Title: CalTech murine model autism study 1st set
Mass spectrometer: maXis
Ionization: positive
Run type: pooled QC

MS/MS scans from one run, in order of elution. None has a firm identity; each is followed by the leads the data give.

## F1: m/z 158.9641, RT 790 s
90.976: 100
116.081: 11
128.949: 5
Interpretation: Reads as inorganic or metal-containing ion. This scan alone may not settle the call.

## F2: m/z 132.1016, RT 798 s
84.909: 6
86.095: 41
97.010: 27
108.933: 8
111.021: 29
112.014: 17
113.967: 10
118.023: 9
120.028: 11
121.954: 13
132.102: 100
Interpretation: Losses from the precursor: CH2O2 to 86.095. [M+H]+ of C6H13NO2; a weak lead is Leucine, CC(C)CC(N)C(=O)O or something close to it.

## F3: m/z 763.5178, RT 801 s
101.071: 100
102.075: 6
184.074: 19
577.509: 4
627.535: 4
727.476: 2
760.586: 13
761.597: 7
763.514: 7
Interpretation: Tentative composition C42H77NaO8P+. Another ion of the same compound would help confirm this. Some main peaks are unassigned, so the spectrum may be mixed.

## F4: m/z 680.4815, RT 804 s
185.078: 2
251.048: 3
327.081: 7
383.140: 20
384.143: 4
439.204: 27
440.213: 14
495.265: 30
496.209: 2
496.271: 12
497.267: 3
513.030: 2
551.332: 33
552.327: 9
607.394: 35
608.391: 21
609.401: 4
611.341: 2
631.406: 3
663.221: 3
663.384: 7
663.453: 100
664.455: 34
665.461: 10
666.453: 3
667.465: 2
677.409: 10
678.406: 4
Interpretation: Losses from the precursor: NH3 to 663.453. Fragment formulas: 663.453 C42H64O4P+, 495.265 C30H40O4P+, 439.204 C26H32O4P+. [M+NH4]+ of C42H63O4P; best candidate, uncertain: Tris(2,4-di-tert-butylphenyl)phosphate, CC(C)(C)c1ccc(OP(=O)(Oc2ccc(C(C)(C)C)cc2C(C)(C)C)Oc2ccc(C(C)(C)C)cc2C(C)(C)C)c(C(C)(C)C)c1.
Structure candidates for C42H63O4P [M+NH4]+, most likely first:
  Tris(2,4-di-tert-butylphenyl)phosphate, CC(C)(C)c1ccc(OP(=O)(Oc2ccc(C(C)(C)C)cc2C(C)(C)C)Oc2ccc(C(C)(C)C)cc2C(C)(C)C)c(C(C)(C)C)c1 (0.60)
  other (0.40)

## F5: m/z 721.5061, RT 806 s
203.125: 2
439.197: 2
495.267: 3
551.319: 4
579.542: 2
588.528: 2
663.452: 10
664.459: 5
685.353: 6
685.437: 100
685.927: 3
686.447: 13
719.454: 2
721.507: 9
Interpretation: Tentative composition C44H70N2O4P+. Another ion of the same compound would help confirm this. Some main peaks are unassigned, so the spectrum may be mixed.

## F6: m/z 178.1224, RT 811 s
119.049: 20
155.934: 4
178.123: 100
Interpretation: Losses from the precursor: C3H9N to 119.049. The ion is C11H16NO+. This scan alone may not settle the call.

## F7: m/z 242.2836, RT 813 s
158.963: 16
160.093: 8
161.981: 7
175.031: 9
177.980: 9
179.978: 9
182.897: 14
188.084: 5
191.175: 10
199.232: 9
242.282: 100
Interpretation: Tentative composition C16H36N+.

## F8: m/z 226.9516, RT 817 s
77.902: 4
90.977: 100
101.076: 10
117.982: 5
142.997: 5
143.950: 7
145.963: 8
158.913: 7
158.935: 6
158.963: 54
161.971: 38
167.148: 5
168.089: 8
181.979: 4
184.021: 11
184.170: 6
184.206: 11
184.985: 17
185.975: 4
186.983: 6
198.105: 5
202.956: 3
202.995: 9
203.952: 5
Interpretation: Reads as inorganic or metal-containing ion.

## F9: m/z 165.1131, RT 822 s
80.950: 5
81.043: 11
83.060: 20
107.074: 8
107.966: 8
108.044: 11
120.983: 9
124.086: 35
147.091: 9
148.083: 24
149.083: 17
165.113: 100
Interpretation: Tentative composition C8H13N4+.

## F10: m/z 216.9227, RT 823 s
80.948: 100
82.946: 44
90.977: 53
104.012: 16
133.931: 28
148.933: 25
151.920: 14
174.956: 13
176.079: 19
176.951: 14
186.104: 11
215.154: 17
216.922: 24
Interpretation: Reads as salt cluster ion (C2O2ClF3Na3+).

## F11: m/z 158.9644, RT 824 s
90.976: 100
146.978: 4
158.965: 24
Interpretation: Reads as salt cluster ion (C2H2O4Na3+). This scan alone may not settle the call.

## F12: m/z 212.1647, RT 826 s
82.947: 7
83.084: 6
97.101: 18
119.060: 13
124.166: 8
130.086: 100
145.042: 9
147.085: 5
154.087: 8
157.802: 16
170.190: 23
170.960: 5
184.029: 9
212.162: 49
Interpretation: Likely formula C12H21NO2 ([M+H]+, ion C12H22NO2+). This scan alone may not settle the call.
Structure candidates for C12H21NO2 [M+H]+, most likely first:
  1-(cyclohexylamino)cyclopentane-1-carboxylic acid, O=C(O)C1(NC2CCCCC2)CCCC1 (0.13)
  cyclohexyl piperidine-2-carboxylate, O=C(OC1CCCCC1)C1CCCCN1 (0.04)
  cyclohexyl piperidine-1-carboxylate, O=C(OC1CCCCC1)N1CCCCC1 (0.03)
  other (0.80)

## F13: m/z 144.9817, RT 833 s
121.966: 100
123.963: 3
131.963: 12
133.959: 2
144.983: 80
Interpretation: Reads as inorganic or metal-containing ion.

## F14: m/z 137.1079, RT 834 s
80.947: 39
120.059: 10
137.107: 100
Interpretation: Tentative composition C8H13N2+. This scan alone may not settle the call.

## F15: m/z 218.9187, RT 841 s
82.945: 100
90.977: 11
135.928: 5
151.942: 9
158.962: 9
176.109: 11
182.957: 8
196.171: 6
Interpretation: Reads as inorganic or metal-containing ion. This scan alone may not settle the call.

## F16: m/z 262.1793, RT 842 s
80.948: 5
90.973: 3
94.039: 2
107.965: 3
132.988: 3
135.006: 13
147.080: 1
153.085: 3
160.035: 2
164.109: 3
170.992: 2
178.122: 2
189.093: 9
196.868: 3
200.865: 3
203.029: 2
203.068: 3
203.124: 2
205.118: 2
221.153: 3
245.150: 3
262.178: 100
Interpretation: Tentative composition C16H24NO2+. This scan alone may not settle the call.

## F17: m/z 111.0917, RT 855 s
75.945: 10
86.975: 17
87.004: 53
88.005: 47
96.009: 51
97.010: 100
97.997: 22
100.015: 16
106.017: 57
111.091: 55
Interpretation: Tentative composition C6H11N2+. This scan alone may not settle the call. Some main peaks are unassigned, so the spectrum may be mixed.

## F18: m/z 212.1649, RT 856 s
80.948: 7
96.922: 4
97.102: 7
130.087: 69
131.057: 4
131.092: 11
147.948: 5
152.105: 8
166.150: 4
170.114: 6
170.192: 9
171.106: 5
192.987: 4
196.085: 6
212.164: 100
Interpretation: Fragments: 152.105 C9H14NO+, 130.087 C6H12NO2+, 97.102 C7H13+. Likely formula C12H21NO2 ([M+H]+, ion C12H22NO2+).

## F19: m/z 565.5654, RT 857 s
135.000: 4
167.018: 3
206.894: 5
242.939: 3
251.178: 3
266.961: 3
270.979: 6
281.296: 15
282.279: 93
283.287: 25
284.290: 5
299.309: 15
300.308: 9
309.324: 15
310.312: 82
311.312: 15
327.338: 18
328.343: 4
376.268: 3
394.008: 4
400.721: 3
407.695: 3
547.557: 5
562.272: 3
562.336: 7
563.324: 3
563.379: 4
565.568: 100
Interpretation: [M+H]+ of C36H72N2O2; probably N-[2-(hexadecanoylamino)ethyl]octadecanamide, CCCCCCCCCCCCCCCCCC(=O)NCCNC(=O)CCCCCCCCCCCCCCC or a near isomer. This scan alone may not settle the call.
Structure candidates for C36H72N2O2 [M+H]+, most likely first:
  N-[2-(hexadecanoylamino)ethyl]octadecanamide, CCCCCCCCCCCCCCCCCC(=O)NCCNC(=O)CCCCCCCCCCCCCCC (0.74)
  other (0.26)
